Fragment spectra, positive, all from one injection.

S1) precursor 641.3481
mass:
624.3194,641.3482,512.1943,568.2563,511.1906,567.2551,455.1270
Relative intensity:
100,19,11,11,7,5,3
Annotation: Mass differences fit NH3 to 624.3194. Candidate ion formulas, none certain: C38H49ClF3N2O+ (93% of fragment height); C37H49F3N2O2P+ (93% of fragment height). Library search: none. RT 287 s.

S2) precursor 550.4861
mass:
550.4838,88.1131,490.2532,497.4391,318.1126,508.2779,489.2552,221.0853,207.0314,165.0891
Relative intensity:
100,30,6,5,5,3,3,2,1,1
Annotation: Fragments with one fitting formula: 88.1131 C5H14N+. Candidate ion formulas, none certain: C34H64NO4+ (43% of fragment height). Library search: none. RT 295 s.

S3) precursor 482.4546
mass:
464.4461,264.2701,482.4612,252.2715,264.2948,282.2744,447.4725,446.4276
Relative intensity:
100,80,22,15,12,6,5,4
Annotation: Mass differences fit H2O to 464.4461. A weak lead: Cer 30:1;O2, C30H59NO3, [M+H]+. Estimated probability 0.60. RT 330 s.

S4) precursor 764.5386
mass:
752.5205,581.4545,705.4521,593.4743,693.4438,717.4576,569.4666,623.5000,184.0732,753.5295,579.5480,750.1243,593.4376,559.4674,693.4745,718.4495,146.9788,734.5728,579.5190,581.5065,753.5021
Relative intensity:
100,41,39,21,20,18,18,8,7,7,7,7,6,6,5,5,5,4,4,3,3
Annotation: Ion formula probably C40H79NO10P+. This scan alone may not settle the call. RT 336 s.

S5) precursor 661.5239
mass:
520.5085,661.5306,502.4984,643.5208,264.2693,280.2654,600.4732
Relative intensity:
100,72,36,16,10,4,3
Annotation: Mass differences fit C2H8NO4P to 520.5085. Fragment formulas: 643.5208 C36H72N2O5P+, 520.5085 C34H66NO2+, 502.4984 C34H64NO+, 280.2654 C18H34NO+, 264.2693 C18H34N+. Probably PE-Cer 34:1;O2, C36H73N2O6P, as [M+H]+. Estimated probability 0.73. RT 356 s.

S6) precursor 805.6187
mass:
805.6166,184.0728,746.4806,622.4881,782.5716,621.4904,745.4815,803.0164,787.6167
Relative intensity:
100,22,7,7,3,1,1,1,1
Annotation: Ion formula probably C45H87N2NaO6P+. Another ion of the same compound would help confirm this. Estimated probability 0.69. RT 367 s.

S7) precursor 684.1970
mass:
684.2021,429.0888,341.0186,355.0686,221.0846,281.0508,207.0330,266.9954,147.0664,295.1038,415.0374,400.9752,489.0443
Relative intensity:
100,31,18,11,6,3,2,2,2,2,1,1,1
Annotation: Reads as siloxane background ion. Estimated probability 0.95. RT 484 s.

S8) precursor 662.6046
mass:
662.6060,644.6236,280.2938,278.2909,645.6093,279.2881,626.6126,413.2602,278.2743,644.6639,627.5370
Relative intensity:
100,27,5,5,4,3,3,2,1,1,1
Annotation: The ion is C40H81NNaO4+. Another ion of the same compound would help confirm this. RT 495 s.

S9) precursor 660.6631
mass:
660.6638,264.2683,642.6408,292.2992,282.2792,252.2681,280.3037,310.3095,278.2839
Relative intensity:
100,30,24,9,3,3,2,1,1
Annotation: Ion formula probably C44H86NO2+. Class: Sphingolipids. Estimated probability 0.76. RT 557 s.

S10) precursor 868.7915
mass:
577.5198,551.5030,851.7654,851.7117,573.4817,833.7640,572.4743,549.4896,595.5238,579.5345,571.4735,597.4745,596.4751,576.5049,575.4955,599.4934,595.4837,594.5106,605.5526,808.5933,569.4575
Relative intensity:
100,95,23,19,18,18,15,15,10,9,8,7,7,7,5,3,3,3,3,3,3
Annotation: Mass differences fit NH3 to 851.7654. Ion formula probably C53H106NO7+. RT 574 s.

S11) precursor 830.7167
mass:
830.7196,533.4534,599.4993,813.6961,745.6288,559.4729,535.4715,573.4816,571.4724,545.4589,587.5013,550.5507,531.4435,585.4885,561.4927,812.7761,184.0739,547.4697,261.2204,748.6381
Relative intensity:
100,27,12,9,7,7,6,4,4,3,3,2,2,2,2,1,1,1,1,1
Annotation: Fragments: 813.6961 C52H93O6+, 587.5013 C38H67O4+, 571.4724 C37H63O4+, 559.4729 C36H63O4+, 545.4589 C35H61O4+, 535.4715 C34H63O4+. The ion is C52H96NO6+. RT 586 s.

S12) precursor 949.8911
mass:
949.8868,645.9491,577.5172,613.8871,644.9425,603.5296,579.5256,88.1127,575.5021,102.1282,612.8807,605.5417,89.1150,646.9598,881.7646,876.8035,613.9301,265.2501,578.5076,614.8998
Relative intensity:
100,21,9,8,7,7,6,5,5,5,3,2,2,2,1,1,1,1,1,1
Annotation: Fragments with one fitting formula: 102.1282 C6H16N+, 88.1127 C5H14N+. Formula: undetermined. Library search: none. RT 638 s.

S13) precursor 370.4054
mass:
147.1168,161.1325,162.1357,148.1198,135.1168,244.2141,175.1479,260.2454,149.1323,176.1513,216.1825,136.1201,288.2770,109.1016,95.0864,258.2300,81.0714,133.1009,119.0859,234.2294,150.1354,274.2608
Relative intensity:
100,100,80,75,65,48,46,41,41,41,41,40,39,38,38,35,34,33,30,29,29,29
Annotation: Fragments with one fitting formula: 161.1325 C12H17+, 147.1168 C11H15+, 135.1168 C10H15+. Formula: undetermined. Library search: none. RT 642 s.

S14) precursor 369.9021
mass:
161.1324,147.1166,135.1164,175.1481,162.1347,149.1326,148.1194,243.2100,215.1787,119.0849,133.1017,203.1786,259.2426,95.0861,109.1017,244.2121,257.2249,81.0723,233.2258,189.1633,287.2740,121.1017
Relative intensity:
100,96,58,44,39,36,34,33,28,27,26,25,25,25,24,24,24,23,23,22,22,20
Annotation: Fragments with one fitting formula: 161.1324 C12H17+, 147.1166 C11H15+, 135.1164 C10H15+. Formula: undetermined. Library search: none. RT 644 s.

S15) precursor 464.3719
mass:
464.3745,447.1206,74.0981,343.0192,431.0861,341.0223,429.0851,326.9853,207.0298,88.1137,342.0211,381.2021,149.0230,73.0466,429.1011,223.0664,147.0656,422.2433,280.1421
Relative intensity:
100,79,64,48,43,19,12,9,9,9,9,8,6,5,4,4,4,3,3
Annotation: Ion formula probably C28H50NO4+. This scan alone may not settle the call. Much of the strong signal is not assigned to this ion. RT 851 s.

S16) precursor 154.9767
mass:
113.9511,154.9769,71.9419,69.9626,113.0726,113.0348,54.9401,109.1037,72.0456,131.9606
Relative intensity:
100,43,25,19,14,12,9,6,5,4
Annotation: Reads as inorganic or metal-containing ion. Estimated probability 0.80. RT 855 s.

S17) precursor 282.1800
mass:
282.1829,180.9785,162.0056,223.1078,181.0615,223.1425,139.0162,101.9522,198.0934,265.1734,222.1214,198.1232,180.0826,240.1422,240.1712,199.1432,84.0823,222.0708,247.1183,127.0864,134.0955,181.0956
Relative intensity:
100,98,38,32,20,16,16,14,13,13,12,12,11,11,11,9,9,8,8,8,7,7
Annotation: Mass differences fit C3H9N to 223.1078. Formula: undetermined. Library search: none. RT 942 s.

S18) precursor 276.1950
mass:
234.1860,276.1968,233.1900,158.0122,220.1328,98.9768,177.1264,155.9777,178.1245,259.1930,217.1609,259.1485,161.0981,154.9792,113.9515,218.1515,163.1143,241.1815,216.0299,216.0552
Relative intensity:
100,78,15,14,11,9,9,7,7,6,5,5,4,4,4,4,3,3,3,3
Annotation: Mass differences fit C2H2O to 234.1860, HNCO to 233.1900, C4H8 to 220.1328. Candidate ion formulas, none certain: C17H26NO2+ (44% of fragment height). If right, neutral C17H25NO2, [M+H]+. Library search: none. RT 1005 s.

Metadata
Source: Homo sapiens
Study design: Obese subfertile women underwent a very low energy diet with liquid meal replacement or standard dietary counseling and education. Plasma was profiled before and after the intervention to assess metabolic effects of weight reduction.
Material: plasma
Dataset: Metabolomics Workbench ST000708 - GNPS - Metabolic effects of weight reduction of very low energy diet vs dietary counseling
